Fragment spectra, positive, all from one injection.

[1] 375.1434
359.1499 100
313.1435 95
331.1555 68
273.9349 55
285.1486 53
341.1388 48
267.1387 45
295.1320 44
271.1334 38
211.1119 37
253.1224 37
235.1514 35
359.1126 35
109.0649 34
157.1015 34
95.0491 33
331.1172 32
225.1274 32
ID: Fragments with one fitting formula: 109.0649 C7H9O+, 95.0491 C6H7O+. No formula scored well. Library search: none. Observed at 304 s.

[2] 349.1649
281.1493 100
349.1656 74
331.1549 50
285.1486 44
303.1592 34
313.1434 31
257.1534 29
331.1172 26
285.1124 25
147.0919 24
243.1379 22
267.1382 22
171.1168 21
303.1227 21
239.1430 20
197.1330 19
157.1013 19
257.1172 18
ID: Fragments with one fitting formula: 171.1168 C13H15+, 147.0919 C9H11N2+. No formula scored well. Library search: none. Observed at 316 s.

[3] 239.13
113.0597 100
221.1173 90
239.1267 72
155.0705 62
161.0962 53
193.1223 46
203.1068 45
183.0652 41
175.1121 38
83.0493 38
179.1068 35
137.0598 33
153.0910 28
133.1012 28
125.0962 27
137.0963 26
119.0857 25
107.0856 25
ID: Fragments with one fitting formula: 119.0857 C9H11+, 107.0856 C8H11+. No formula scored well. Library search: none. Observed at 313 s.

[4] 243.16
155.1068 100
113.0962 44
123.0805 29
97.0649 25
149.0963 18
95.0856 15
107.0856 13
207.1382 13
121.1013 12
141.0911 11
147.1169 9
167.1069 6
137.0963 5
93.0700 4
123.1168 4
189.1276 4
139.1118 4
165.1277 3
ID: Fragments with one fitting formula: 155.1068 C9H15O2+, 141.0911 C8H13O2+, 123.0805 C8H11O+, 121.1013 C9H13+, 113.0962 C7H13O+, 107.0856 C8H11+, 97.0649 C6H9O+, 95.0856 C7H11+. No formula scored well. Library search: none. Observed at 326 s.

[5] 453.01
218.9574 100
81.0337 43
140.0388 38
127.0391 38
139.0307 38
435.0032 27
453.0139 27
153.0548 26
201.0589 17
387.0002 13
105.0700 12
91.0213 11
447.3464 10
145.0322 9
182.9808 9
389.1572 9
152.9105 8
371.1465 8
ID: Fragments with one fitting formula: 153.0548 C8H9O3+, 127.0391 C6H7O3+, 105.0700 C8H9+, 81.0337 C5H5O+. No formula scored well. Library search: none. Observed at 323 s.

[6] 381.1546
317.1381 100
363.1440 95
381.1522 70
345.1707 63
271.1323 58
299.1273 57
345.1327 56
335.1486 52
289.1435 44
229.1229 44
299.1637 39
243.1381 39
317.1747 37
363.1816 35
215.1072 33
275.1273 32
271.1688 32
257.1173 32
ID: No formula scored well. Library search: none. Observed at 316 s.

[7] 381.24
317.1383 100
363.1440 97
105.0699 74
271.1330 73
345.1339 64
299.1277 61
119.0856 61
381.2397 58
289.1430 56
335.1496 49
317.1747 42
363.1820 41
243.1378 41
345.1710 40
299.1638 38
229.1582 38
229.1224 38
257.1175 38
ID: Fragments with one fitting formula: 119.0856 C9H11+, 105.0699 C8H9+. No formula scored well. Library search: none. Observed at 320 s.

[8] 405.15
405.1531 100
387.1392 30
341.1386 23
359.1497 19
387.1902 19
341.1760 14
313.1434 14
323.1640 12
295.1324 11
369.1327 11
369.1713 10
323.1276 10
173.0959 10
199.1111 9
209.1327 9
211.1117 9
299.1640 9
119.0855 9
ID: Reads as metal adduct ion. Estimated probability 0.74. Observed at 306 s.

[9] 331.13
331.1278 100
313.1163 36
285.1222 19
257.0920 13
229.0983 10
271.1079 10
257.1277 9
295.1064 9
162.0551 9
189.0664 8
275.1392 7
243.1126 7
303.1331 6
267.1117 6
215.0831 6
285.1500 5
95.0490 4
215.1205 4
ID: Fragments with one fitting formula: 95.0490 C6H7O+. No formula scored well. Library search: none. Observed at 300 s.

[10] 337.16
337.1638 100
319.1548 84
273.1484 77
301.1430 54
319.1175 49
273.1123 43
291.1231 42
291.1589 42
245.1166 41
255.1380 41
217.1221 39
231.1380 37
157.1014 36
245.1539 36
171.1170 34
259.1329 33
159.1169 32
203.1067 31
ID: Probably not a sample metabolite as such: calcium adduct ion, CaC13H31NO4S+. Estimated probability 0.70. Observed at 306 s.

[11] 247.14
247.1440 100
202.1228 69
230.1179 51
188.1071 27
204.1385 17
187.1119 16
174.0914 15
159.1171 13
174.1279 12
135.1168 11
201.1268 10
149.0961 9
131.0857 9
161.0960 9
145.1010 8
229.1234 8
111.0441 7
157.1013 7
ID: Fragments with one fitting formula: 174.1279 C12H16N+, 149.0961 C10H13O+, 135.1168 C10H15+, 111.0441 C6H7O2+. No formula scored well. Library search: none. Observed at 307 s.

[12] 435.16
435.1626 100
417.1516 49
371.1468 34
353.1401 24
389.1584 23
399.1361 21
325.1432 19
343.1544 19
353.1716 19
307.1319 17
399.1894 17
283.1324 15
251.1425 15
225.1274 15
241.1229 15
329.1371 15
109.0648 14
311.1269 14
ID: Fragments with one fitting formula: 109.0648 C7H9O+. No formula scored well. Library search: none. Observed at 306 s.

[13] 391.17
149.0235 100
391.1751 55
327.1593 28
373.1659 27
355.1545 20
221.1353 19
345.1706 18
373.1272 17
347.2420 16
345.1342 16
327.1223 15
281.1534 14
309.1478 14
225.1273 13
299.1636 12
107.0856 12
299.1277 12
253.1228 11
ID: Probably not a sample metabolite as such: calcium adduct ion, CaC16H33NO5S+. Estimated probability 0.53. Observed at 318 s.

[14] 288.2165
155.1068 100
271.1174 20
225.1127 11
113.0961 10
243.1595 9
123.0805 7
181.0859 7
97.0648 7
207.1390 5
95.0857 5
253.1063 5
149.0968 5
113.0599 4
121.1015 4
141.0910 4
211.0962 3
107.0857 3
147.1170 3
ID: Fragments with one fitting formula: 155.1068 C9H15O2+, 113.0961 C7H13O+, 97.0648 C6H9O+, 95.0857 C7H11+. No formula scored well. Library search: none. Observed at 325 s.

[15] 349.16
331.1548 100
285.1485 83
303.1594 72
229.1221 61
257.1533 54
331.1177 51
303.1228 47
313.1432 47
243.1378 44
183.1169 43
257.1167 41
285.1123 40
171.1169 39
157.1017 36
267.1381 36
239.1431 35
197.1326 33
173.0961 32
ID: Fragments with one fitting formula: 171.1169 C13H15+. No formula scored well. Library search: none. Observed at 309 s.

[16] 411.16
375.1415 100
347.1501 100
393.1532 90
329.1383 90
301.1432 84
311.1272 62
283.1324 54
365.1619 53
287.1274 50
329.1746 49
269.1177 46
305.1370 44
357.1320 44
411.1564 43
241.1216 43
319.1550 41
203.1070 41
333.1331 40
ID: Reads as metal adduct ion. Estimated probability 0.66. Observed at 310 s.

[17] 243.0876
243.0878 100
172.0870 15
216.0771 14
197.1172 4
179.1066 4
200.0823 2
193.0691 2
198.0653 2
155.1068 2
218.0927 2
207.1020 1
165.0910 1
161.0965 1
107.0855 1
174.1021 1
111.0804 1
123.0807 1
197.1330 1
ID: Fragments with one fitting formula: 172.0870 C10H10N3+, 155.1068 C9H15O2+, 123.0807 C8H11O+, 111.0804 C7H11O+, 107.0855 C8H11+. No formula scored well. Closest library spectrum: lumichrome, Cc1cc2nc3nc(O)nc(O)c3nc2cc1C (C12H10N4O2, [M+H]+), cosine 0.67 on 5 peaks; too weak to name it. Observed at 315 s.

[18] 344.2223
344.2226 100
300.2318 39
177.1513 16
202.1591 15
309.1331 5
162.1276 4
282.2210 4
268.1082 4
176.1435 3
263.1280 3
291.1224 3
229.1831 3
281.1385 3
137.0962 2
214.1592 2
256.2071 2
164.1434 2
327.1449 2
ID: Fragments with one fitting formula: 162.1276 C11H16N+, 137.0962 C9H13O+. No formula scored well. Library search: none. Observed at 307 s.

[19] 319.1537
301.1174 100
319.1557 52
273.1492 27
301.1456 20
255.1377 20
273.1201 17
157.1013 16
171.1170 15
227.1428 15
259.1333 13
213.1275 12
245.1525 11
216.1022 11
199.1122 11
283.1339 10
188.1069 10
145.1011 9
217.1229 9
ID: Fragments with one fitting formula: 171.1170 C13H15+. No formula scored well. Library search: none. Observed at 311 s.

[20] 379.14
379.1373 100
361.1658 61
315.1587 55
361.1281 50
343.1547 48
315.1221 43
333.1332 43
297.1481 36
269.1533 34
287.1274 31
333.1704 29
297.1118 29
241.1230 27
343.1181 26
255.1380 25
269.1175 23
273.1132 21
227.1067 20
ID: No formula scored well. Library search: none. Observed at 302 s.

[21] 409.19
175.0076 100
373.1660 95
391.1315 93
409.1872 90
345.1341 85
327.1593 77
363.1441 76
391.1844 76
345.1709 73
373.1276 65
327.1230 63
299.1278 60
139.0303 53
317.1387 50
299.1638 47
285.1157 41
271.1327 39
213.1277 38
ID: Probably not a sample metabolite as such: calcium adduct ion, CaC17H36NO5Cl+. Estimated probability 0.67. Observed at 310 s.

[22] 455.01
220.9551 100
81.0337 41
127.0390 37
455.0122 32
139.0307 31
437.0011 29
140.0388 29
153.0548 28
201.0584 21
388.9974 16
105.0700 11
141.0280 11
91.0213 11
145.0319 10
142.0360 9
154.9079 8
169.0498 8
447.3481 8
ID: Fragments with one fitting formula: 153.0548 C8H9O3+, 127.0390 C6H7O3+, 105.0700 C8H9+, 81.0337 C5H5O+. No formula scored well. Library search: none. Observed at 323 s.

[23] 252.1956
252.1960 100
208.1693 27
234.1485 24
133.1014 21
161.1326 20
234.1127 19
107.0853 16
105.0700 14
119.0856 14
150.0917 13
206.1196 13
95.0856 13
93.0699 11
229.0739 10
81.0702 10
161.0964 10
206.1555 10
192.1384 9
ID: Fragments with one fitting formula: 161.1326 C12H17+, 150.0917 C9H12NO+, 119.0856 C9H11+, 107.0853 C8H11+, 105.0700 C8H9+, 95.0856 C7H11+, 93.0699 C7H9+, 81.0702 C6H9+. No formula scored well. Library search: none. Observed at 321 s.

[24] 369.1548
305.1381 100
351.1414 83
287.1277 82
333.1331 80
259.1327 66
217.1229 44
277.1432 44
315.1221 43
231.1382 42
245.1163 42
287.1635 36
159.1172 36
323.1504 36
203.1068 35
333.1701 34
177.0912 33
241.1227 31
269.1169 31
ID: Fragments with one fitting formula: 159.1172 C12H15+. No formula scored well. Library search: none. Observed at 312 s.

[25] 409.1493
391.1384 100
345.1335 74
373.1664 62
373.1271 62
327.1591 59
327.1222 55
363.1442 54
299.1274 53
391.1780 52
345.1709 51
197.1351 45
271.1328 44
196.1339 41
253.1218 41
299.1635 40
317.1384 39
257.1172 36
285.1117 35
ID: No formula scored well. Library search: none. Observed at 304 s.

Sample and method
Source given for the study: environmental samples
Mass spectrometer: Q Exactive
Material: seawater dissolved organic matter
Latitude and longitude as deposited: 34.85 N, 121.50 W
Extract: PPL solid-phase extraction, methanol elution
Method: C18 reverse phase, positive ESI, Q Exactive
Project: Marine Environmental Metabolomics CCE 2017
